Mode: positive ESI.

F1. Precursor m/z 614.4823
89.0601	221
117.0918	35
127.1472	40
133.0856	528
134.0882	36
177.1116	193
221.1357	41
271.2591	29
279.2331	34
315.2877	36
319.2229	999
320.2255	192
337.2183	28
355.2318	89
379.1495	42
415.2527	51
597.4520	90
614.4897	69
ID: Likely formula C31H64O10 ([M+NH4]+, ion C31H68NO10+). Much of the strong signal is not assigned to this ion. It comes off at 448 s.

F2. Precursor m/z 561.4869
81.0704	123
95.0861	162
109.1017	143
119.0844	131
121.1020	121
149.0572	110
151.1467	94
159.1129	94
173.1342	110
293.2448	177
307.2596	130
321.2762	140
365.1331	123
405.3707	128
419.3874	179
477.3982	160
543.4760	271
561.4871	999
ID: Ion formula probably C36H65O4+. It comes off at 433 s.

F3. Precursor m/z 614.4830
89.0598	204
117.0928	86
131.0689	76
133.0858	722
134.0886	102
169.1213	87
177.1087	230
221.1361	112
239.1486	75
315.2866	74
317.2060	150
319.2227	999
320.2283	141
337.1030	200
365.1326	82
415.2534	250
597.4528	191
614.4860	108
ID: Ion formula C31H68NO10+; adduct and structure open. This scan alone may not settle the call. It comes off at 443 s.

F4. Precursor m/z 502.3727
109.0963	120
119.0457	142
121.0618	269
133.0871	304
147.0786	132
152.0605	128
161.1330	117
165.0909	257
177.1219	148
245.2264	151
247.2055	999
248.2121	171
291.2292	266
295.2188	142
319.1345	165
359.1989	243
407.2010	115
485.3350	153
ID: Ion formula C27H52NO7+; adduct and structure open. It comes off at 445 s.

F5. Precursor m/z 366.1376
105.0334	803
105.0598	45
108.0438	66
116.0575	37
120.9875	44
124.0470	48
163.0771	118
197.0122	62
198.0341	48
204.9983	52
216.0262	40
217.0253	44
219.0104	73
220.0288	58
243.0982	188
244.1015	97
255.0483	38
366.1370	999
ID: Ion formula probably C14H24NO10+. Possibly formed in the source. Estimated probability 0.58. It comes off at 426 s.
Peak formulas, by exact mass: 366.1370 C14H24NO10+ (precursor); 255.0483 C11H11O7+; 244.1015 C7H18NO8+; 220.0288 C3H10NO10+; 204.9983 C6H5O8+; 108.0438 C6H6NO+; 105.0334 C7H5O+

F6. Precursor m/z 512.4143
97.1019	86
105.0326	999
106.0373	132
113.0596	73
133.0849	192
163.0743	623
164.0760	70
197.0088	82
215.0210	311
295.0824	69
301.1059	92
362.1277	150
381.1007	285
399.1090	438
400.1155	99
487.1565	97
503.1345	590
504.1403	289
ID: Likely formula C26H54O8 ([M+NH4]+, ion C26H58NO8+). It comes off at 433 s.

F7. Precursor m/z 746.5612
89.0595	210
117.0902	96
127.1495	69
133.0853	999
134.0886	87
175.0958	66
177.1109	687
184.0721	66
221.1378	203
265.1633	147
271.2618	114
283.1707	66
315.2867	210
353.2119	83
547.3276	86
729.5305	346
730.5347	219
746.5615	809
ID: Ion formula probably C37H80NO13+. Estimated probability 0.53. It comes off at 443 s.
Peak formulas, by exact mass: 746.5615 C37H80NO13+ (precursor); 729.5305 C37H77O13+ loss of NH3; 353.2119 C23H29O3+; 271.2618 C17H35O2+; 265.1633 C12H25O6+; 221.1378 C10H21O5+; 177.1109 C8H17O4+; 175.0958 C8H15O4+; 133.0853 C6H13O3+; 117.0902 C6H13O2+; 89.0595 C4H9O2+
Structure candidates for C37H76O13 [M+NH4]+, most likely first: CCCCCCCCCCCCCOCCOCCOCCOCCOCCOCCOCCOCCOCCOCCOCCOCCO (0.28); CC(C)CCCCCCCCCCOCCOCCOCCOCCOCCOCCOCCOCCOCCOCCOCCOCCO (0.04); CCCCCCC(CCCCC)COCCOCCOCCOCCOCCOCCOCCOCCOCCOCCOCCOCCO (0.03); none of these (0.65)

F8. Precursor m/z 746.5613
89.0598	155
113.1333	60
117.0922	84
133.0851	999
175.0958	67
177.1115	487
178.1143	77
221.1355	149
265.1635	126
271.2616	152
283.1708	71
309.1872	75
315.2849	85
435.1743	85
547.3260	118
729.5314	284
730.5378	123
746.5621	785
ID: Ion formula probably C37H80NO13+. Estimated probability 0.53. It comes off at 442 s.
Peak formulas, by exact mass: 746.5621 C37H80NO13+ (precursor); 729.5314 C37H77O13+ loss of NH3; 271.2616 C17H35O2+; 265.1635 C12H25O6+; 177.1115 C8H17O4+; 175.0958 C8H15O4+; 133.0851 C6H13O3+; 89.0598 C4H9O2+
Structure candidates for C37H76O13 [M+NH4]+, most likely first: CCCCCCCCCCCCCOCCOCCOCCOCCOCCOCCOCCOCCOCCOCCOCCOCCO (0.28); CC(C)CCCCCCCCCCOCCOCCOCCOCCOCCOCCOCCOCCOCCOCCOCCOCCO (0.04); CCCCCCC(CCCCC)COCCOCCOCCOCCOCCOCCOCCOCCOCCOCCOCCOCCO (0.03); none of these (0.65)

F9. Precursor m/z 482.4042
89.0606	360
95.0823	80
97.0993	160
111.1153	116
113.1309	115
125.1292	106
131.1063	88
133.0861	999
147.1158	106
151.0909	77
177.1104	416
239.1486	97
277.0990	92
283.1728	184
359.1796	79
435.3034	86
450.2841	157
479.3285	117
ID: Ion formula C25H56NO7+; adduct and structure open. This scan alone may not settle the call. It comes off at 449 s.

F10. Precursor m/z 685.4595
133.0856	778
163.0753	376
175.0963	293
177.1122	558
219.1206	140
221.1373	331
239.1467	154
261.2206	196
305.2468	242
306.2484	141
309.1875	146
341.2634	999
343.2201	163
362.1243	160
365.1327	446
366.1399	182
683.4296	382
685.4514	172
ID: Low-mass fragments fit 133.0856 C6H13O3+. Often a marker: 133.0856 (polyethylene glycol unit); isomers are possible. It comes off at 431 s.

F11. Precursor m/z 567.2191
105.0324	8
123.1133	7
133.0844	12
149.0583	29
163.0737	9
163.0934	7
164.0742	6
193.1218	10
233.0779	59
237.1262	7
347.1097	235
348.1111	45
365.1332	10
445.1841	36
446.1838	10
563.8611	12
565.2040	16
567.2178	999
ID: Likely formula C29H36O10 ([M+Na]+, ion C29H36NaO10+). Estimated probability 0.80. It comes off at 437 s.
Peak formulas, by exact mass: 567.2178 C29H36NaO10+ (precursor); 365.1332 C20H22NaO5+; 233.0779 C11H14NaO4+; 193.1218 C12H17O2+; 149.0583 C9H9O2+

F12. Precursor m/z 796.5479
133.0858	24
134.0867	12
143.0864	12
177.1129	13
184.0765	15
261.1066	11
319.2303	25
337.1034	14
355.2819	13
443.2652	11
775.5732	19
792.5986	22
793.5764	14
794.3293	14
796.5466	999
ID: Ion formula probably C44H79NO9P+. This scan alone may not settle the call. It comes off at 452 s.

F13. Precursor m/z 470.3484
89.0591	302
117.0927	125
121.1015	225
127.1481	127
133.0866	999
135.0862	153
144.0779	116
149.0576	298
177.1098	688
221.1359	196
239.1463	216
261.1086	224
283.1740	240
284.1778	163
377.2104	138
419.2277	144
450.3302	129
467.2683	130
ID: Low-mass fragments fit 127.1481 C9H19+, 121.1015 C9H13+, 89.0591 C4H9O2+. Often a marker: 89.0591 (polyethylene glycol unit); isomers are possible. It comes off at 447 s.

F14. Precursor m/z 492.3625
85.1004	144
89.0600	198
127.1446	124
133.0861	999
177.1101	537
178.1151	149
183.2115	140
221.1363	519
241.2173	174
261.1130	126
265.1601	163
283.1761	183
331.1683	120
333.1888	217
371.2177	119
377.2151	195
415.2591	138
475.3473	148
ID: Low-mass fragments fit 133.0861 C6H13O3+, 89.0600 C4H9O2+, 85.1004 C6H13+. Often a marker: 133.0861 (polyethylene glycol unit), 89.0600 (polyethylene glycol unit); isomers are possible. It comes off at 444 s.

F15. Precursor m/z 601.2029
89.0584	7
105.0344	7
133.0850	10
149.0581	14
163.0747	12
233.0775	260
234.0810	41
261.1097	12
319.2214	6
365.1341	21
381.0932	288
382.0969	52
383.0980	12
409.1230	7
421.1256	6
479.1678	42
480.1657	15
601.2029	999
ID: Ion formula probably C32H34NaO10+. This scan alone may not settle the call. Estimated probability 0.77. It comes off at 450 s.
Peak formulas, by exact mass: 601.2029 C32H34NaO10+ (precursor); 381.0932 C19H18NaO7+; 365.1341 C20H22NaO5+; 261.1097 C13H18NaO4+; 233.0775 C11H14NaO4+; 163.0747 C10H11O2+

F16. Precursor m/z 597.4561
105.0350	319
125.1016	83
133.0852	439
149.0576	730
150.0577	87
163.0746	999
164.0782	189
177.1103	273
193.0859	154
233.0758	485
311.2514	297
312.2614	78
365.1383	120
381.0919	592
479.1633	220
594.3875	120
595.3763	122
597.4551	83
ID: Ion formula probably C31H65O10+. This scan alone may not settle the call. Much of the strong signal is not assigned to this ion. It comes off at 459 s.

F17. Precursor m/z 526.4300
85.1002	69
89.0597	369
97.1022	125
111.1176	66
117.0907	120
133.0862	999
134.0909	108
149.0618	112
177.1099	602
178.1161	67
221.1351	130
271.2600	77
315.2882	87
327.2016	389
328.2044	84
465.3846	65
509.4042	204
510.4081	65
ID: Ion formula probably C27H60NO8+. Estimated probability 0.81. It comes off at 451 s.
Peak formulas, by exact mass: 509.4042 C27H57O8+ loss of NH3; 327.2016 C14H31O8+; 117.0907 C6H13O2+; 85.1002 C6H13+
Structure candidates for C27H56O8 [M+NH4]+, most likely first: CCCCCCCCCCCCCOCCOCCOCCOCCOCCOCCOCCO (0.10); none of these (0.90)

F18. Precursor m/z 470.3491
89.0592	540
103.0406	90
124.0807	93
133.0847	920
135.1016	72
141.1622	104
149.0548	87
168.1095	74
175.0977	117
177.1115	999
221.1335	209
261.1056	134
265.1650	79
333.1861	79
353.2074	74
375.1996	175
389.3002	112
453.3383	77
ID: Low-mass fragments fit 135.1016 C6H15O3+, 89.0592 C4H9O2+. Often a marker: 89.0592 (polyethylene glycol unit); isomers are possible. It comes off at 446 s.

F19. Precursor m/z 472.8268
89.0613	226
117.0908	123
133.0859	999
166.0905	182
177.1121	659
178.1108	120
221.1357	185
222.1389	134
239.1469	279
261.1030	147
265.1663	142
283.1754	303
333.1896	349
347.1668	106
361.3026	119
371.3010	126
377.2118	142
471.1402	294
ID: Low-mass fragments fit 133.0859 C6H13O3+, 117.0908 C6H13O2+. Often a marker: 133.0859 (polyethylene glycol unit); isomers are possible. It comes off at 446 s.

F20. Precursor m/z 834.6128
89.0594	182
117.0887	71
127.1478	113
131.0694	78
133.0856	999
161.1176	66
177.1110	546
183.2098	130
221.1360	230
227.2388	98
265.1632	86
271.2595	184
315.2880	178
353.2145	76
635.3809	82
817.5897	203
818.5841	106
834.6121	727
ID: Ion formula probably C41H88NO15+. Estimated probability 0.56. It comes off at 447 s.
Peak formulas, by exact mass: 834.6121 C41H88NO15+ (precursor); 818.5841 C40H84NO15+ loss of CH4; 817.5897 C41H85O15+ loss of NH3; 635.3809 C28H59O15+; 353.2145 C16H33O8+; 315.2880 C19H39O3+; 265.1632 C12H25O6+; 183.2098 C13H27+; 177.1110 C8H17O4+; 161.1176 C8H17O3+; 133.0856 C6H13O3+; 131.0694 C6H11O3+; 127.1478 C9H19+; 89.0594 C4H9O2+
Structure candidates for C41H84O15 [M+NH4]+, most likely first: CCCCCCCCCCCCCOCCOCCOCCOCCOCCOCCOCCOCCOCCOCCOCCOCCOCCOCCO (0.33); CC(C)CCCCCCCCCCOCCOCCOCCOCCOCCOCCOCCOCCOCCOCCOCCOCCOCCOCCO (0.08); none of these (0.59)

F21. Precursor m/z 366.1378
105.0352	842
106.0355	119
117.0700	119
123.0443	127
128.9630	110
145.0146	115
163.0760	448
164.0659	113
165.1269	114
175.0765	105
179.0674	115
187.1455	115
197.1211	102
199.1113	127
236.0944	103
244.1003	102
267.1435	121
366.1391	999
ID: Low-mass fragments fit 165.1269 C11H17O+, 123.0443 C7H7O2+, 117.0700 C9H9+. It comes off at 414 s.

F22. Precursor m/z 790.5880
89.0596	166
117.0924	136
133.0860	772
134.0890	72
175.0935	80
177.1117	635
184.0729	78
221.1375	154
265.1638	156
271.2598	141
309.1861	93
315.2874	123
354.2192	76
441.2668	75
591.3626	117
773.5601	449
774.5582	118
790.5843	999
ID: Ion formula probably C39H84NO14+. Estimated probability 0.67. It comes off at 439 s.
Peak formulas, by exact mass: 790.5843 C39H84NO14+ (precursor); 774.5582 C38H80NO14+ loss of CH4; 773.5601 C39H81O14+ loss of NH3; 354.2192 C26H28N+; 315.2874 C19H39O3+; 265.1638 C12H25O6+; 221.1375 C10H21O5+; 184.0729 C9H12O4+•; 177.1117 C8H17O4+; 133.0860 C6H13O3+; 89.0596 C4H9O2+
Structure candidates for C39H80O14 [M+NH4]+, most likely first: CCCCCCCCCCCCCOCCOCCOCCOCCOCCOCCOCCOCCOCCOCCOCCOCCOCCO (0.22); CC(C)CCCCCCCCCCOCCOCCOCCOCCOCCOCCOCCOCCOCCOCCOCCOCCOCCO (0.04); none of these (0.74)

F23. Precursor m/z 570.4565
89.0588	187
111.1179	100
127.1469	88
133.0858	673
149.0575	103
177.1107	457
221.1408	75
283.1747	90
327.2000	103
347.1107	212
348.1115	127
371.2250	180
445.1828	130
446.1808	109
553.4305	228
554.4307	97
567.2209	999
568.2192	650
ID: Ion formula probably C29H64NO9+. This scan alone may not settle the call. Much of the strong signal is not assigned to this ion. It comes off at 445 s.

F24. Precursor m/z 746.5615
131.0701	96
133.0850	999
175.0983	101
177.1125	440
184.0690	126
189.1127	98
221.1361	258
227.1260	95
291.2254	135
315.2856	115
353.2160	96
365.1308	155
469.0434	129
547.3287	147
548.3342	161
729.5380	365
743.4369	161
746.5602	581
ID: Likely formula C37H76O13 ([M+NH4]+, ion C37H80NO13+). Estimated probability 0.74. It comes off at 437 s.
Peak formulas, by exact mass: 746.5602 C37H80NO13+ (precursor); 547.3287 C24H51O13+; 353.2160 C16H33O8+; 227.1260 C12H19O4+; 177.1125 C8H17O4+; 175.0983 C11H13NO+•; 133.0850 C6H13O3+; 131.0701 C6H11O3+
Structure candidates for C37H76O13 [M+NH4]+, most likely first: CCCCCCCCCCCCCOCCOCCOCCOCCOCCOCCOCCOCCOCCOCCOCCOCCO (0.29); CC(C)CCCCCCCCCCOCCOCCOCCOCCOCCOCCOCCOCCOCCOCCOCCOCCO (0.08); none of these (0.63)

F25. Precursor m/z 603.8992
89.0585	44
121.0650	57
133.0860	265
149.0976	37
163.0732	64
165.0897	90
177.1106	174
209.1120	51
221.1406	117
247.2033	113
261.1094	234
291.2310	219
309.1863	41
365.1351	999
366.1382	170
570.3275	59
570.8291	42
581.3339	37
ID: Low-mass fragments fit 133.0860 C6H13O3+, 121.0650 C8H9O+. Often a marker: 133.0860 (polyethylene glycol unit); isomers are possible. It comes off at 423 s.

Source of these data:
Organism or sample type: Homo sapiens
Instrument: maXis
Study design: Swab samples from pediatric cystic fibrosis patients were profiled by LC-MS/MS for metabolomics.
Clinical group: pediatric cystic fibrosis
Method: maXis LC-MS/MS
Data set: Pediatric CF samples
